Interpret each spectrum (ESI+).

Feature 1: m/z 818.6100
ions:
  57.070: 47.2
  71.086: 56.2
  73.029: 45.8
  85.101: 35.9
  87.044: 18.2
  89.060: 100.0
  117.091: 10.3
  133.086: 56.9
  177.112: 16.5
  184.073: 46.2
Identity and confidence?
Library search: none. No formula scored well. Small ions: 89.060 C4H9O2+, 87.044 C4H7O2+, 85.101 C6H13+, 73.029 C3H5O2+, 71.086 C5H11+, 57.070 C4H9+. Commonly read as 89.060 (polyethylene glycol unit), though other structures fit. Eluted at 4.9 min.

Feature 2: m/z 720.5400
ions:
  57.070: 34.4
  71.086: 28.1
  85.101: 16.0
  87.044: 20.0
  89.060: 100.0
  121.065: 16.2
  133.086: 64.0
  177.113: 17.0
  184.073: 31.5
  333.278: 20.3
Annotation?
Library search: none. No formula scored well. Small ions: 89.060 C4H9O2+, 87.044 C4H7O2+, 85.101 C6H13+, 71.086 C5H11+, 57.070 C4H9+. Commonly read as 89.060 (polyethylene glycol unit), though other structures fit. Eluted at 4.9 min.

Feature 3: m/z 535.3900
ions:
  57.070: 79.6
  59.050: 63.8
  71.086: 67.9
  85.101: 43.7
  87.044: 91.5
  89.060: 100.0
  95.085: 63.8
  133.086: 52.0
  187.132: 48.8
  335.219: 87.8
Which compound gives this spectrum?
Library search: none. No formula scored well. Small ions: 95.085 C7H11+, 89.060 C4H9O2+, 87.044 C4H7O2+, 85.101 C6H13+, 71.086 C5H11+, 59.050 C3H7O+, 57.070 C4H9+. Commonly read as 89.060 (polyethylene glycol unit), though other structures fit. Eluted at 5.1 min.

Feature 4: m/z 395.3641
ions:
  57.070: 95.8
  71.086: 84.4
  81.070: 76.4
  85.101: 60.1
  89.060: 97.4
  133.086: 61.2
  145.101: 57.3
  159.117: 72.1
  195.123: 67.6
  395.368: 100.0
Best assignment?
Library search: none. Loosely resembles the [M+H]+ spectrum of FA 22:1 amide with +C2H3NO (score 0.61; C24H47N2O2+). No formula scored well. Small ions: 159.117 C12H15+, 145.101 C11H13+, 89.060 C4H9O2+, 85.101 C6H13+, 81.070 C6H9+, 71.086 C5H11+, 57.070 C4H9+. Commonly read as 89.060 (polyethylene glycol unit), though other structures fit. Eluted at 5.1 min.

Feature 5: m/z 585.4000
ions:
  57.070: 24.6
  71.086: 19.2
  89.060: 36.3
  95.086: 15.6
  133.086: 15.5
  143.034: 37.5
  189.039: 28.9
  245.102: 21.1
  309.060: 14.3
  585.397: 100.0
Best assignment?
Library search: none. No formula scored well. Small ions: 95.086 C7H11+, 89.060 C4H9O2+, 71.086 C5H11+, 57.070 C4H9+. Commonly read as 89.060 (polyethylene glycol unit), though other structures fit. Eluted at 5.2 min.

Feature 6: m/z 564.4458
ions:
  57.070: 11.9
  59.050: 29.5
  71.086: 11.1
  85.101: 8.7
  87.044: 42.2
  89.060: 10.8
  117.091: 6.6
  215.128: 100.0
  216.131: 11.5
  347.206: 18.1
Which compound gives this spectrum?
Likely formula C30H58O8 ([M+NH4]+, ion C30H62NO8+). Eluted at 5.2 min.
Peaks: m/z 215.128 C11H19O4+ | m/z 117.091 C6H13O2+ | m/z 87.044 C4H7O2+ | m/z 85.101 C6H13+ | m/z 71.086 C5H11+ | m/z 59.050 C3H7O+ | m/z 57.070 C4H9+

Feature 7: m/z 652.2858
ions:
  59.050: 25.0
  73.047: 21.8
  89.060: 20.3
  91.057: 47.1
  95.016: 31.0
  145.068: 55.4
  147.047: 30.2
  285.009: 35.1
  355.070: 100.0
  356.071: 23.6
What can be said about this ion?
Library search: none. No formula scored well. Small ions: 89.060 C4H9O2+, 59.050 C3H7O+. Commonly read as 89.060 (polyethylene glycol unit), though other structures fit. Eluted at 5.2 min.

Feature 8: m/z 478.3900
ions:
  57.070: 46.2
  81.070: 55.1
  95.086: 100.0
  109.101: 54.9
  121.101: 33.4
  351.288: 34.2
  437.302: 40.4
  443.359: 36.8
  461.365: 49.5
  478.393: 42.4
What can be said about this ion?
Tentative composition C29H52NO4+. This scan alone may not settle the call. Eluted at 5.3 min.
Peaks: m/z 478.393 precursor | m/z 461.365 C29H49O4+ loss of NH3 | m/z 351.288 C22H39O3+ | m/z 121.101 C9H13+ | m/z 109.101 C8H13+ | m/z 95.086 C7H11+ | m/z 81.070 C6H9+ | m/z 57.070 C4H9+

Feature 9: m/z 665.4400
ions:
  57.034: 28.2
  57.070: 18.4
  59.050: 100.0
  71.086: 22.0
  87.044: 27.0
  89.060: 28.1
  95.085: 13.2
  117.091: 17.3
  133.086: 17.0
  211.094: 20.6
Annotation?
Tentative composition C32H67NaO10P+. This ion alone may not settle the call. Eluted at 5.3 min.
Peaks: m/z 133.086 C6H13O3+ | m/z 117.091 C6H13O2+ | m/z 95.085 C7H11+ | m/z 89.060 C4H9O2+ | m/z 87.044 C4H7O2+ | m/z 71.086 C5H11+ | m/z 59.050 C3H7O+ | m/z 57.070 C4H9+ | m/z 57.034 C3H5O+

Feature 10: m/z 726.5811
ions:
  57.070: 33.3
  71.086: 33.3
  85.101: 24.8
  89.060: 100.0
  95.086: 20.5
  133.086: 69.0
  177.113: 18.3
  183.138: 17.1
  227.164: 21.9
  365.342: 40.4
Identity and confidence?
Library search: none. No formula scored well. Small ions: 95.086 C7H11+, 89.060 C4H9O2+, 85.101 C6H13+, 71.086 C5H11+, 57.070 C4H9+. Commonly read as 89.060 (polyethylene glycol unit), though other structures fit. Eluted at 5.4 min.

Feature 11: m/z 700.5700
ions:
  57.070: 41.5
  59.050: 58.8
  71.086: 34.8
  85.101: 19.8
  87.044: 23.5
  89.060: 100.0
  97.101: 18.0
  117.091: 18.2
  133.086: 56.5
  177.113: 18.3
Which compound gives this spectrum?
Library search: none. Tentative formulas, best first: C40H78NO8+ (score 0.59, explains 100%). Top candidate: [M+H]+ of C40H77NO8. Under C40H78NO8+: fragments: 117.091 C6H13O2+, 97.101 C7H13+, 87.044 C4H7O2+, 85.101 C6H13+, 71.086 C5H11+, 59.050 C3H7O+, 57.070 C4H9+. Eluted at 5.5 min.

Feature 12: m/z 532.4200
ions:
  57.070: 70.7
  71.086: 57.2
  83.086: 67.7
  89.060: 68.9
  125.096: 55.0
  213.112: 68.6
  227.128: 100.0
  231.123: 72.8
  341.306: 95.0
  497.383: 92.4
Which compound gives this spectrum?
Tentative composition C29H58NO7+. This ion alone may not settle the call. Eluted at 5.5 min.
Peaks: m/z 497.383 C29H53O6+ loss of H2O + NH3 | m/z 341.306 C21H41O3+ | m/z 231.123 C11H19O5+ | m/z 227.128 C12H19O4+ | m/z 213.112 C11H17O4+ | m/z 125.096 C8H13O+ | m/z 83.086 C6H11+ | m/z 71.086 C5H11+ | m/z 57.070 C4H9+

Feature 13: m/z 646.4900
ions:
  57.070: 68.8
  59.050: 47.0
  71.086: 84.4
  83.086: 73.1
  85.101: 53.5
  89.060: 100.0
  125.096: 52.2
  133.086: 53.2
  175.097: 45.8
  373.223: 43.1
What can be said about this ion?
Tentative composition C35H68NO9+. Eluted at 5.5 min.
Peaks: m/z 373.223 C19H33O7+ | m/z 175.097 C8H15O4+ | m/z 125.096 C8H13O+ | m/z 85.101 C6H13+ | m/z 83.086 C6H11+ | m/z 71.086 C5H11+ | m/z 59.050 C3H7O+ | m/z 57.070 C4H9+

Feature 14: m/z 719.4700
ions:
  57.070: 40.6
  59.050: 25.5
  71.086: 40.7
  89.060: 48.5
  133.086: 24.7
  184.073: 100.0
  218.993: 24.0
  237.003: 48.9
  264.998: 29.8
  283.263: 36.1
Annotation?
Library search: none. Tentative formulas, best first: C41H67O10+ (score 0.14, explains 100%). Small ions: 89.060 C4H9O2+, 71.086 C5H11+, 59.050 C3H7O+, 57.070 C4H9+. Commonly read as 89.060 (polyethylene glycol unit), though other structures fit. Eluted at 5.6 min.

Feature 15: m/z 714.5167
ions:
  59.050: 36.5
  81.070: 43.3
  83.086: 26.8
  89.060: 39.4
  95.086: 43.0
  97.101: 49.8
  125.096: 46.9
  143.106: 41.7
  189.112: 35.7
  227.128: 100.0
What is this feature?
Tentative composition C39H72NO10+. Eluted at 5.6 min.
Peaks: m/z 227.128 C12H19O4+ | m/z 189.112 C9H17O4+ | m/z 143.106 C8H15O2+ | m/z 125.096 C8H13O+ | m/z 97.101 C7H13+ | m/z 95.086 C7H11+ | m/z 83.086 C6H11+ | m/z 81.070 C6H9+ | m/z 59.050 C3H7O+

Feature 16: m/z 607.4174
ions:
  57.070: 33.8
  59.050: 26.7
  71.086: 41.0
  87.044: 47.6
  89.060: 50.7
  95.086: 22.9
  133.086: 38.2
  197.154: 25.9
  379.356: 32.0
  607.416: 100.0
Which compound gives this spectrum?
Tentative composition C33H60NaO8+. This ion alone may not settle the call. Eluted at 5.6 min.
Peaks: m/z 607.416 precursor | m/z 197.154 C12H21O2+ | m/z 95.086 C7H11+ | m/z 87.044 C4H7O2+ | m/z 71.086 C5H11+ | m/z 59.050 C3H7O+ | m/z 57.070 C4H9+

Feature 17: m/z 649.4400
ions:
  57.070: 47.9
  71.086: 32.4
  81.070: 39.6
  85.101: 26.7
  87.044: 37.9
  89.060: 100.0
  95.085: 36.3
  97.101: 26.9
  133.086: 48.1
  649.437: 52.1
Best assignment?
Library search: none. No formula scored well. Small ions: 97.101 C7H13+, 95.085 C7H11+, 89.060 C4H9O2+, 87.044 C4H7O2+, 85.101 C6H13+, 81.070 C6H9+, 71.086 C5H11+, 57.070 C4H9+. Commonly read as 89.060 (polyethylene glycol unit), though other structures fit. Eluted at 5.6 min.

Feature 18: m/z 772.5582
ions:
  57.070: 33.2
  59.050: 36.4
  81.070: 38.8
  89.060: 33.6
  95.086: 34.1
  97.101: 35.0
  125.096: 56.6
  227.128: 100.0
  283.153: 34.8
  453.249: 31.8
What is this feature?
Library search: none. No formula scored well. Small ions: 97.101 C7H13+, 95.086 C7H11+, 89.060 C4H9O2+, 81.070 C6H9+, 59.050 C3H7O+, 57.070 C4H9+. Commonly read as 89.060 (polyethylene glycol unit), though other structures fit. Eluted at 5.7 min.

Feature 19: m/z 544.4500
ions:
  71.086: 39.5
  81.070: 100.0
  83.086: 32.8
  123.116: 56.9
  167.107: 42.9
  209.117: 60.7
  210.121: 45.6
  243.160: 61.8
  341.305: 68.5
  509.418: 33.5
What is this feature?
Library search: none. No formula scored well. Small ions: 123.116 C9H15+, 83.086 C6H11+, 81.070 C6H9+, 71.086 C5H11+. Eluted at 5.9 min.

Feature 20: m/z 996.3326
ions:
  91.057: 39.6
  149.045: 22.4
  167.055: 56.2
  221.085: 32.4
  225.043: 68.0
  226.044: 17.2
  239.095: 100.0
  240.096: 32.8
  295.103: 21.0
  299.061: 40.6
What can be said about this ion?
Reads as siloxane background ion. Eluted at 5.9 min.

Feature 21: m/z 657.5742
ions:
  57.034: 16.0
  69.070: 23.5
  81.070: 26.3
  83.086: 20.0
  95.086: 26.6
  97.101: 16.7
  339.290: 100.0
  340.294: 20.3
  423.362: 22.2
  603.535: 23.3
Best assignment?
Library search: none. No formula scored well. Small ions: 97.101 C7H13+, 95.086 C7H11+, 83.086 C6H11+, 81.070 C6H9+, 69.070 C5H9+, 57.034 C3H5O+. Eluted at 5.9 min.

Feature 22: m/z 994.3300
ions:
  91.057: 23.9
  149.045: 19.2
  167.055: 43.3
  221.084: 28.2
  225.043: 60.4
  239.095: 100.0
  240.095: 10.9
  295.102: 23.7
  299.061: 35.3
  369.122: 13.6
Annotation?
Reads as siloxane background ion. Eluted at 5.9 min.

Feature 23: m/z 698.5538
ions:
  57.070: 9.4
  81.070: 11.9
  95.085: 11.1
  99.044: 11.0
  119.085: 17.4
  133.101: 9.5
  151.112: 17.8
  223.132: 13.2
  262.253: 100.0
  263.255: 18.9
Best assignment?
Tentatively the lipid HexCer 34:2;O2 (C40H75NO8, [M+H]+). Eluted at 6.0 min.
Peaks: m/z 262.253 C18H32N+ | m/z 223.132 C13H19O3+ | m/z 151.112 C10H15O+ | m/z 133.101 C10H13+ | m/z 119.085 C9H11+ | m/z 99.044 C5H7O2+ | m/z 95.085 C7H11+ | m/z 81.070 C6H9+ | m/z 57.070 C4H9+

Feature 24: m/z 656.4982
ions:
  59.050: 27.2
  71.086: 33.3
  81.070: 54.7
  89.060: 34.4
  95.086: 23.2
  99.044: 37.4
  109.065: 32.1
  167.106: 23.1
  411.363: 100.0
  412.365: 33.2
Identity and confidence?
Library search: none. No formula scored well. Small ions: 95.086 C7H11+, 89.060 C4H9O2+, 81.070 C6H9+, 71.086 C5H11+, 59.050 C3H7O+. Commonly read as 89.060 (polyethylene glycol unit), though other structures fit. Eluted at 6.0 min.

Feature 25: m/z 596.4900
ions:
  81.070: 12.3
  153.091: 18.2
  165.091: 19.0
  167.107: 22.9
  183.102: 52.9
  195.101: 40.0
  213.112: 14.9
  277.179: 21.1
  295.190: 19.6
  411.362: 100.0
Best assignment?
Likely formula C35H62O6 ([M+NH4]+, ion C35H66NO6+). This scan alone may not settle the call. Eluted at 6.1 min.
Peaks: m/z 295.190 C17H27O4+ | m/z 277.179 C17H25O3+ | m/z 213.112 C11H17O4+ | m/z 195.101 C11H15O3+ | m/z 183.102 C10H15O3+ | m/z 167.107 C10H15O2+ | m/z 165.091 C10H13O2+ | m/z 153.091 C9H13O2+ | m/z 81.070 C6H9+

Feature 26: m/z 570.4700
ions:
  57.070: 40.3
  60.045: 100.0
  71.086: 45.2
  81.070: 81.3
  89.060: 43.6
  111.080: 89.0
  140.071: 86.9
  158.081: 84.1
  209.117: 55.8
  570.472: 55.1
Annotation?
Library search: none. Tentative formulas, best first: C33H64NO6+ (score 0.87, explains 100%). Top candidate: [M+H]+ of C33H63NO6. Under C33H64NO6+: main product ions: 209.117 C12H17O3+, 158.081 C7H12NO3+, 140.071 C7H10NO2+, 111.080 C7H11O+, 81.070 C6H9+, 71.086 C5H11+, 60.045 C2H6NO+, 57.070 C4H9+. Eluted at 6.1 min.

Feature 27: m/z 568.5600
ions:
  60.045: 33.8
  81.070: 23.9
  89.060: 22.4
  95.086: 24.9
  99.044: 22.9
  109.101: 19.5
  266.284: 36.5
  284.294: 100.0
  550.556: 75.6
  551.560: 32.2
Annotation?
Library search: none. No formula scored well. Small ions: 109.101 C8H13+, 99.044 C5H7O2+, 95.086 C7H11+, 89.060 C4H9O2+, 81.070 C6H9+, 60.045 C2H6NO+. Commonly read as 89.060 (polyethylene glycol unit), though other structures fit. Eluted at 6.2 min.

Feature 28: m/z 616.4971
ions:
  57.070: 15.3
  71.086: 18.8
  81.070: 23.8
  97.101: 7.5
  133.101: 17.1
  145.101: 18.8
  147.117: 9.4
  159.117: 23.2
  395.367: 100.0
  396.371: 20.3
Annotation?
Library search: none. No formula scored well. Small ions: 159.117 C12H15+, 147.117 C11H15+, 145.101 C11H13+, 133.101 C10H13+, 97.101 C7H13+, 81.070 C6H9+, 71.086 C5H11+, 57.070 C4H9+. Eluted at 6.2 min.

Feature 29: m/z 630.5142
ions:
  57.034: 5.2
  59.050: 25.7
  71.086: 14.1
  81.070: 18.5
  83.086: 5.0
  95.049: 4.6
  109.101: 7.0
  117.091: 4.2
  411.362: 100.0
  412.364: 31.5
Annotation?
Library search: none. No formula scored well. Small ions: 109.101 C8H13+, 83.086 C6H11+, 81.070 C6H9+, 71.086 C5H11+, 59.050 C3H7O+, 57.034 C3H5O+. Eluted at 6.2 min.

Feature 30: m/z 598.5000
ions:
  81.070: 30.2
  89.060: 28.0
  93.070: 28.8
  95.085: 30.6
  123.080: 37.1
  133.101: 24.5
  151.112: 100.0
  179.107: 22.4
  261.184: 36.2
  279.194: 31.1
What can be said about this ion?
Likely formula C35H64O6 ([M+NH4]+, ion C35H68NO6+). Eluted at 6.3 min.
Peaks: m/z 279.194 C17H27O3+ | m/z 261.184 C17H25O2+ | m/z 179.107 C11H15O2+ | m/z 151.112 C10H15O+ | m/z 133.101 C10H13+ | m/z 123.080 C8H11O+ | m/z 95.085 C7H11+ | m/z 93.070 C7H9+ | m/z 81.070 C6H9+

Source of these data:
Source: Homo sapiens
Acquired on: Q Exactive
This injection: time: day 2; method: C18 reverse phase, positive ESI, Q Exactive; extract: ethanol-water (9:1); material: feces
MassIVE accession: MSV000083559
